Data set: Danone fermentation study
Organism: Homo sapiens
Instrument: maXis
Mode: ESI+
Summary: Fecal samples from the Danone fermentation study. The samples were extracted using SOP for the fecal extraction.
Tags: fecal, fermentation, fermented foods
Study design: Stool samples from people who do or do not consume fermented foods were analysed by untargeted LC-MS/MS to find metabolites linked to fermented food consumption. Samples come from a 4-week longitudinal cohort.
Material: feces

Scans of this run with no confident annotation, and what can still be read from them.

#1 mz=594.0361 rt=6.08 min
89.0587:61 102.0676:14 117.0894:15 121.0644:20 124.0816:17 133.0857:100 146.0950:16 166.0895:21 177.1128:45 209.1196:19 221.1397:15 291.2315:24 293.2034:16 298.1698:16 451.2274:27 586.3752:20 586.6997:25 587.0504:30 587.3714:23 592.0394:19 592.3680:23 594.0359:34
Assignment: Low-mass fragments fit 89.0587 C4H9O2+. Often a marker: 89.0587 (polyethylene glycol unit); isomers are possible.

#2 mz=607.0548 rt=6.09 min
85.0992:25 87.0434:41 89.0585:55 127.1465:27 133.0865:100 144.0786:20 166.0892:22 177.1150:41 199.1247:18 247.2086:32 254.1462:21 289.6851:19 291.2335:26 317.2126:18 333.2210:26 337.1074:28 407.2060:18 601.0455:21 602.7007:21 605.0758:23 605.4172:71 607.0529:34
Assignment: Low-mass fragments fit 133.0865 C6H13O3+, 87.0434 C4H7O2+. Often a marker: 133.0865 (polyethylene glycol unit); isomers are possible.

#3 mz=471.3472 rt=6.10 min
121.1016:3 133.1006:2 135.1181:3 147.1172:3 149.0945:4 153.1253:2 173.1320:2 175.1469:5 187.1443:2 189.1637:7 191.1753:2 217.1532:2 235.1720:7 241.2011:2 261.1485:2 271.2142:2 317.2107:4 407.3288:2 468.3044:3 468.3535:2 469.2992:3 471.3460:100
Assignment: Composition C30H47O4+; not identified further.

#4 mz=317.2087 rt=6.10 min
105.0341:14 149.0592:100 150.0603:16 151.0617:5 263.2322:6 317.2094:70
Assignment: Ion formula probably C18H30NaO3+. A better scan would help confirm this.
Peak formulas, by exact mass: 317.2094 precursor | 149.0592 C9H9O2+ | 105.0341 C7H5O+

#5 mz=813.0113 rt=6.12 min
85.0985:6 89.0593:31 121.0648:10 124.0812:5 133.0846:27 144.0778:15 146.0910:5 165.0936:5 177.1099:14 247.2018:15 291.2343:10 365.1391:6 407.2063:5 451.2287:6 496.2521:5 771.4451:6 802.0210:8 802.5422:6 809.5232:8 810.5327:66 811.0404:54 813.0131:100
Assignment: Low-mass fragments fit 121.0648 C8H9O+, 89.0593 C4H9O2+. Often a marker: 89.0593 (polyethylene glycol unit); isomers are possible.

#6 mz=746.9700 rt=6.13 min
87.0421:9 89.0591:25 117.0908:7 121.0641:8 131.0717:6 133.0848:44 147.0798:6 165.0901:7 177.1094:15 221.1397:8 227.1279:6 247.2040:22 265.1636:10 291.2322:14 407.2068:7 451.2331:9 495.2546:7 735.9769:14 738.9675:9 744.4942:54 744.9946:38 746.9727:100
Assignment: Low-mass fragments fit 89.0591 C4H9O2+. Often a marker: 89.0591 (polyethylene glycol unit); isomers are possible.

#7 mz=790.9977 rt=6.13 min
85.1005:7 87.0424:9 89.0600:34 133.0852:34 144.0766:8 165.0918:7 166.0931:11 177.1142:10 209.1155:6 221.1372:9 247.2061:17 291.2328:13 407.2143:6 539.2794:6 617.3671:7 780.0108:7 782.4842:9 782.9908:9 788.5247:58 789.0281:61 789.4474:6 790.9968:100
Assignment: Low-mass fragments fit 89.0600 C4H9O2+, 85.1005 C6H13+. Often a marker: 89.0600 (polyethylene glycol unit); isomers are possible.

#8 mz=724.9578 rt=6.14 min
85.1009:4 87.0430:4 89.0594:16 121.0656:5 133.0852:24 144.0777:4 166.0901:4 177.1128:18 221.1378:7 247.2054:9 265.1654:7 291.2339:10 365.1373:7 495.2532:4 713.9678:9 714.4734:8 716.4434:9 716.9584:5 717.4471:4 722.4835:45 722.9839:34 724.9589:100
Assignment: Low-mass fragments fit 89.0594 C4H9O2+, 85.1009 C6H13+. Often a marker: 89.0594 (polyethylene glycol unit); isomers are possible.

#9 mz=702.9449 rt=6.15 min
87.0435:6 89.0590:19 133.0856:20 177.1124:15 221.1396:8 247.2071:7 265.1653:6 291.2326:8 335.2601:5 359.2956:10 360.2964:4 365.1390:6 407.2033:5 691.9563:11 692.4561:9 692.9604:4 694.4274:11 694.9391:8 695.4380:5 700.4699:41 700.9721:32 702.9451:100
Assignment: Low-mass fragments fit 89.0590 C4H9O2+, 87.0435 C4H7O2+. Often a marker: 89.0590 (polyethylene glycol unit); isomers are possible.

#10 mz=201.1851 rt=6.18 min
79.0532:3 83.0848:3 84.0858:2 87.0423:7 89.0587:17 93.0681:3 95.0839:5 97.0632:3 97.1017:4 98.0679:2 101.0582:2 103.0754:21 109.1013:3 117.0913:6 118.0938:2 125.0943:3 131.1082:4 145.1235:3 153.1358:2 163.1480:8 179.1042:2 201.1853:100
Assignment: [M+H]+ of C12H24O2; probably Dodecanoic acid, CCCCCCCCCCCC(=O)O or a near isomer.
Peak formulas, by exact mass: 201.1853 precursor | 117.0913 C6H13O2+ (C6H12 lost) | 109.1013 C8H13+ (C4H12O2 lost) | 103.0754 C5H11O2+ (C7H14 lost) | 97.1017 C7H13+ | 83.0848 C6H11+ | 79.0532 C6H7+
Ranked candidates for C12H24O2 [M+H]+: Dodecanoic acid, CCCCCCCCCCCC(=O)O 0.72 | other 0.28

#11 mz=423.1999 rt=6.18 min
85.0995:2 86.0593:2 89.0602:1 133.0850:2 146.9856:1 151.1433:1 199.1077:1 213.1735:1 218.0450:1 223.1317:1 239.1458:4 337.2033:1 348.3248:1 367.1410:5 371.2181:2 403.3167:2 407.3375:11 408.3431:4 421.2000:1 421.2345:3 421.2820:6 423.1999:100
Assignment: Ion formula probably C20H32NaO8+. A better scan would help confirm this.

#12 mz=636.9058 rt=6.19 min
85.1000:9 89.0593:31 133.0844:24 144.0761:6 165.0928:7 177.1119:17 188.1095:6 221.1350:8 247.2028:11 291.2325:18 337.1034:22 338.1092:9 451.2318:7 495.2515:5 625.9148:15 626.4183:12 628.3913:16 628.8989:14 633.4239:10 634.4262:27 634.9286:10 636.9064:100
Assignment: Low-mass fragments fit 144.0761 C5H10N3O2+, 89.0593 C4H9O2+. Often a marker: 89.0593 (polyethylene glycol unit); isomers are possible.

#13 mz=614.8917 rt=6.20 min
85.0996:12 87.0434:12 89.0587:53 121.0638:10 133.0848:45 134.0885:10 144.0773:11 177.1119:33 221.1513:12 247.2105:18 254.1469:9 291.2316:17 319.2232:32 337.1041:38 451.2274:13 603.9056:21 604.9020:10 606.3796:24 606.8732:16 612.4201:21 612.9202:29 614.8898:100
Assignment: Low-mass fragments fit 89.0587 C4H9O2+, 87.0434 C4H7O2+. Often a marker: 89.0587 (polyethylene glycol unit); isomers are possible.

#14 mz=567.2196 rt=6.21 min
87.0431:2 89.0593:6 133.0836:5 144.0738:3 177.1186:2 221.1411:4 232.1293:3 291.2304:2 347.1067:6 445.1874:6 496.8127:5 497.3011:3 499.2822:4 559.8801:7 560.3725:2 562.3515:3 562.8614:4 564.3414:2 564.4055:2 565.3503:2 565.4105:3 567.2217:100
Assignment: Ion formula probably C29H36NaO10+.

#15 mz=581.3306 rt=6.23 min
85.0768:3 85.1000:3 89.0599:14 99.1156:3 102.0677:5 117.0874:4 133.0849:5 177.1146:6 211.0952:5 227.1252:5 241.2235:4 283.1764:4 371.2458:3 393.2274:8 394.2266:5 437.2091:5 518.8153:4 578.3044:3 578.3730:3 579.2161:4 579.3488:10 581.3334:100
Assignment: Low-mass fragments fit 89.0599 C4H9O2+, 85.0768 C4H9N2+. Often a marker: 89.0599 (polyethylene glycol unit); isomers are possible.

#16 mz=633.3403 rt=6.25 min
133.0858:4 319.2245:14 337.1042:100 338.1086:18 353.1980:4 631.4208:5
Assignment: Ion formula probably C36H50NaO8+.
Peak formulas, by exact mass: 337.1042 C18H18NaO5+

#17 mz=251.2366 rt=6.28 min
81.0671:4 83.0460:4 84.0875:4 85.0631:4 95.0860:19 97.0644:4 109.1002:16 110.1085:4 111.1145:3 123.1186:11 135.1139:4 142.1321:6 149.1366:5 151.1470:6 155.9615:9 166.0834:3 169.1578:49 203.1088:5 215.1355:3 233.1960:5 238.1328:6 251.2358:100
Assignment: Ion formula probably C17H31O+.
Peak formulas, by exact mass: 251.2358 precursor | 169.1578 C11H21O+ (C6H10 lost) | 151.1470 C11H19+ | 109.1002 C8H13+ | 97.0644 C6H9O+ | 95.0860 C7H11+
Ranked candidates for C17H30O [M+H]+: CCC(O)C1C2CCC3C2C(C)(C)CCCC31C 0.26 | CCC12CCC3C(C)(C)CCCC3(C)C1CCO2 0.06 | COCC1CCC(C)(C)C23CCC(C2)C(C)(C)C13 0.03 | other 0.65

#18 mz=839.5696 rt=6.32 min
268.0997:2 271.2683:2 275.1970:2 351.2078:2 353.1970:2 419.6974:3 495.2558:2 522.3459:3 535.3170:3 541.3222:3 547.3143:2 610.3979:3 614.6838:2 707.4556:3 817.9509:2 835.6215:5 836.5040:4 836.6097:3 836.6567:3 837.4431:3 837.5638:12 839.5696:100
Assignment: Ion formula probably C41H84NaO15+. This ion alone may not settle the call.

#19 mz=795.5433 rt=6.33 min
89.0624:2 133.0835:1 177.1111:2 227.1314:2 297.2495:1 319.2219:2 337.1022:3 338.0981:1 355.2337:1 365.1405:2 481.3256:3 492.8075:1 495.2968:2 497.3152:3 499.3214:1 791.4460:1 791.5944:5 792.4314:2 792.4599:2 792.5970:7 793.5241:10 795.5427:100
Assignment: Ion formula probably C39H80NaO14+. This ion alone may not settle the call.

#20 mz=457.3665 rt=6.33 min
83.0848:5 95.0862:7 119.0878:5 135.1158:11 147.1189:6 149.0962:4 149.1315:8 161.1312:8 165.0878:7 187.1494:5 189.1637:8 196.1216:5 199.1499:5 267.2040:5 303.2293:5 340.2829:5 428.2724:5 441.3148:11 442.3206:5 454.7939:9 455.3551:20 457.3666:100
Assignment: Composition C30H49O3+; not identified further.

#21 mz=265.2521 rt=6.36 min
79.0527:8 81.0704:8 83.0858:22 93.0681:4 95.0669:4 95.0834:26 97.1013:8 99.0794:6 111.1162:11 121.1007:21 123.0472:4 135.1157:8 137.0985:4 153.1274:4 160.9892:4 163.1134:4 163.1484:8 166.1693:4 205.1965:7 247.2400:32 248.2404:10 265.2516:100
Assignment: Composition C18H33O+; not identified further.

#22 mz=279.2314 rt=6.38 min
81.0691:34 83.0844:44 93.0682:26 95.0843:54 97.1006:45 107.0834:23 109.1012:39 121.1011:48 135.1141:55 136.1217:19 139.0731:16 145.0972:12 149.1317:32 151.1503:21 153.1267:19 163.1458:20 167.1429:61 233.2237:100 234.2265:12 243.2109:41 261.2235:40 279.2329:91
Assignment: Composition C18H31O2+; not identified further. A better scan would help confirm this.
